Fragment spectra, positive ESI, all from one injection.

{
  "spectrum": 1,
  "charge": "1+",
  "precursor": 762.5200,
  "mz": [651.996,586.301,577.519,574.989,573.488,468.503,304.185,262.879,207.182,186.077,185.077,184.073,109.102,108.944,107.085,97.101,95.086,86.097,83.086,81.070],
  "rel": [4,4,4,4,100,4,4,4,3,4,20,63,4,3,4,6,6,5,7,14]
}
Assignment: Low-mass fragments fit 97.101 C7H13+, 95.086 C7H11+, 83.086 C6H11+, 81.070 C6H9+. No confident formula. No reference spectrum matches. Elutes at 7.7 min.

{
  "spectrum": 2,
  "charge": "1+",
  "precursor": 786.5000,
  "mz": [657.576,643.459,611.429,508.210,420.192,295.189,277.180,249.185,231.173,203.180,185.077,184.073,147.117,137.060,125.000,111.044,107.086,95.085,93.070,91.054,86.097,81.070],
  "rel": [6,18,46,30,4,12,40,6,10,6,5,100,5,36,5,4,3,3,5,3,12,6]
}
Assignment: Low-mass fragments fit 93.070 C7H9+, 86.097 C5H12N+, 81.070 C6H9+. No confident formula. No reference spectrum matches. Elutes at 6.6 min.

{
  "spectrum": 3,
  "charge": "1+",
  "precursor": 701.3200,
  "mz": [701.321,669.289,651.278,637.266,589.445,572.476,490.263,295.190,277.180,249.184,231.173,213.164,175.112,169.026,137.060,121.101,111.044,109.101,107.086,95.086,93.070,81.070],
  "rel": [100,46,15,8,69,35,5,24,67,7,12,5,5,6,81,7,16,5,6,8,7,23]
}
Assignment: C38H45N4O9+; most likely C38H44N4O9 as [M+H]+. No structure assigned. Likely class: Tetrapyrroles and derivatives. This scan alone may not settle the call. Elutes at 5.7 min.
Possible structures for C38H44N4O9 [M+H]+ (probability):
0.11 COC(=O)CCc1c(C)c2cc3nc(cc4nc(cc5[nH]c(cc1[nH]2)c(CCC(=O)OC)c5C)C(C)(CC(=O)OC)C4=O)C(C)(CC(=O)OC)C3
0.06 COC(=O)CCC1=C(CC(=O)OC)c2cc3[nH]c(cc4nc(cc5[nH]c(cc1n2)c(CCC(=O)OC)c5CC(=O)OC)C(C)(C)C4O)c(C)c3C
0.83 not listed
Assigned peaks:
81.070 C6H9+
93.070 C7H9+
95.086 C7H11+
107.086 C8H11+
109.101 C8H13+
111.044 C6H7O2+
121.101 C9H13+
137.060 C8H9O2+
175.112 C12H15O+
213.164 C16H21+
231.173 C14H21N3+•
277.180 C17H25O3+
295.190 C17H27O4+
637.266 C36H37N4O7+ loss of C2H8O2
701.321 precursor

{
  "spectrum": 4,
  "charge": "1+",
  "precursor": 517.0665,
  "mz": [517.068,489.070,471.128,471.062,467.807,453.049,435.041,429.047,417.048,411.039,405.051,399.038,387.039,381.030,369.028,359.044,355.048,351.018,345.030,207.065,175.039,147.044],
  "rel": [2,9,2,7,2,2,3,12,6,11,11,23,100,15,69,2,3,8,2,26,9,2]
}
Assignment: Tentative formulas, best first: C21H17N4O10S+ (98% of fragment height). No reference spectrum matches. Elutes at 2.5 min.

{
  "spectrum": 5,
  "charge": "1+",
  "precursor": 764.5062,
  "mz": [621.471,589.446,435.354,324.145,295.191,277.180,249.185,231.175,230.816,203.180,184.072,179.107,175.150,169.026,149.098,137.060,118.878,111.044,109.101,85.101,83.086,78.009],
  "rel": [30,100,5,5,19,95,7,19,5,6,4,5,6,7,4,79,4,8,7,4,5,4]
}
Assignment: Low-mass fragments fit 111.044 C6H7O2+, 109.101 C8H13+, 83.086 C6H11+. No confident formula. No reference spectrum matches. Elutes at 5.8 min.

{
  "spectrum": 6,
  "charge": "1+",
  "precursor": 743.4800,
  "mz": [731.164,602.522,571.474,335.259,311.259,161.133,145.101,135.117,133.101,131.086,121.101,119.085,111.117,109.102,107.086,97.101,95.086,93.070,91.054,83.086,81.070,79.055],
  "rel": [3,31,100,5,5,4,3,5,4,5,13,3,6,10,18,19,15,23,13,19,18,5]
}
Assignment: Low-mass fragments fit 135.117 C10H15+, 121.101 C9H13+, 111.117 C8H15+, 107.086 C8H11+, 97.101 C7H13+, 95.086 C7H11+, 93.070 C7H9+, 91.054 C7H7+, 83.086 C6H11+, 81.070 C6H9+, 79.055 C6H7+. No confident formula. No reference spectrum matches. Elutes at 5.3 min.

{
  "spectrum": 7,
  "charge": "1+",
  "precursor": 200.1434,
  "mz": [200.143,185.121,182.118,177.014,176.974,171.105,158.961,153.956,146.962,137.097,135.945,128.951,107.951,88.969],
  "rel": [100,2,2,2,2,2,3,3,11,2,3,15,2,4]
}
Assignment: Likely inorganic or metal-containing ion. Elutes at 2.0 min.

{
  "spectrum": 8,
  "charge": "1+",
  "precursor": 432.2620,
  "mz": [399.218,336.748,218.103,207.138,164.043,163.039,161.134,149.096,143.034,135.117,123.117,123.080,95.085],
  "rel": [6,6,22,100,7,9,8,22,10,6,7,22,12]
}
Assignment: Low-mass fragments fit 149.096 C10H13O+, 143.034 C6H7O4+, 135.117 C10H15+, 123.117 C9H15+, 123.080 C8H11O+, 95.085 C7H11+. No confident formula. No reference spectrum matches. Elutes at 1.9 min.

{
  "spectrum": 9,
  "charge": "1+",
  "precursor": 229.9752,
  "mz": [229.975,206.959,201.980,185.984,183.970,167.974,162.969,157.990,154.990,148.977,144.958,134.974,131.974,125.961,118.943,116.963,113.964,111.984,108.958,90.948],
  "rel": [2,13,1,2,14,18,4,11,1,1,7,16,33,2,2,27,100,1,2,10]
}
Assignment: Likely inorganic or metal-containing ion. Elutes at 0.5 min.

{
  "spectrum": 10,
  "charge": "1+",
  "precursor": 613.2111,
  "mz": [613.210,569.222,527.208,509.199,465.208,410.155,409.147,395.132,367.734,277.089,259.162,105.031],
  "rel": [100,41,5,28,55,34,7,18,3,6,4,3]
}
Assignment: Neutral losses: CO2 to 569.222. Tentative formulas, best first: C32H37O10S+ (87% of fragment height). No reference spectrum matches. Elutes at 2.9 min.

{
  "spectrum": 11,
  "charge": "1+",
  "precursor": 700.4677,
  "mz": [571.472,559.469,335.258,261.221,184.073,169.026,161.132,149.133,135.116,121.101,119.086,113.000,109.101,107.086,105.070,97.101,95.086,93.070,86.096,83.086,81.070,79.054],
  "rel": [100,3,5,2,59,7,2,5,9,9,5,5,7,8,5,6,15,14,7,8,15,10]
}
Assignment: Low-mass fragments fit 135.116 C10H15+, 121.101 C9H13+, 109.101 C8H13+, 107.086 C8H11+, 97.101 C7H13+, 95.086 C7H11+, 93.070 C7H9+, 86.096 C5H12N+, 83.086 C6H11+, 81.070 C6H9+, 79.054 C6H7+. No confident formula. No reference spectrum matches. Elutes at 5.4 min.

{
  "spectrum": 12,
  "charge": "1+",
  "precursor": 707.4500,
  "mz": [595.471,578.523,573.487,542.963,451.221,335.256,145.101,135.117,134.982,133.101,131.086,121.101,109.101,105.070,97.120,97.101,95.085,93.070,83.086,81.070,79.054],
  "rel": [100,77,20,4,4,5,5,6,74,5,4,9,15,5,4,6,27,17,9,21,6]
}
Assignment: Low-mass fragments fit 145.101 C11H13+, 135.117 C10H15+, 133.101 C10H13+, 121.101 C9H13+, 109.101 C8H13+, 97.101 C7H13+, 95.085 C7H11+, 93.070 C7H9+, 83.086 C6H11+, 81.070 C6H9+, 79.054 C6H7+. No confident formula. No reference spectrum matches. Elutes at 7.7 min.

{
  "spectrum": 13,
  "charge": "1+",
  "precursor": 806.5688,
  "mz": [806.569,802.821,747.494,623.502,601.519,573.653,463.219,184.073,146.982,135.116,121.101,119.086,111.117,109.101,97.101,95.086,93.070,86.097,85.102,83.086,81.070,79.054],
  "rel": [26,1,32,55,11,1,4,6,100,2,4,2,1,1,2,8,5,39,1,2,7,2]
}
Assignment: C44H82NNaO8P+; most likely C44H82NO8P as [M+Na]+. No structure assigned. Likely class: Glycerophospholipids. Elutes at 7.7 min.
Assigned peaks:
81.070 C6H9+
86.097 C5H12N+
93.070 C7H9+
95.086 C7H11+
146.982 C2H5NaO4P+
747.494 C41H73NaO8P+ loss of C3H9N
806.569 precursor

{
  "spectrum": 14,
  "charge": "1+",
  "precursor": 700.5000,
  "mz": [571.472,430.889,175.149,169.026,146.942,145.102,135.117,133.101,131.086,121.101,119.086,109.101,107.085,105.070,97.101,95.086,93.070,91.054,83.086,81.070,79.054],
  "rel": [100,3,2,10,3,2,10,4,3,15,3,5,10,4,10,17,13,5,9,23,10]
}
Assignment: Tentative formulas, best first: C38H70NO10+ (90% of fragment height). Under C38H70NO10+: main product ions: 571.472 C37H63O4+, 135.117 C10H15+, 133.101 C10H13+, 121.101 C9H13+, 109.101 C8H13+, 107.085 C8H11+, 105.070 C8H9+, 97.101 C7H13+, 95.086 C7H11+, 93.070 C7H9+, 91.054 C7H7+, 83.086 C6H11+, 81.070 C6H9+, 79.054 C6H7+. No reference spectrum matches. Elutes at 5.6 min.

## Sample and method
Organism or sample type: Cucumis melo
Acquired on: q-exactive
Treatment: untreated seeds (control)
Time: 45 days plant
Material: leaf
Title: Bacterized plants 2 - control and 3610
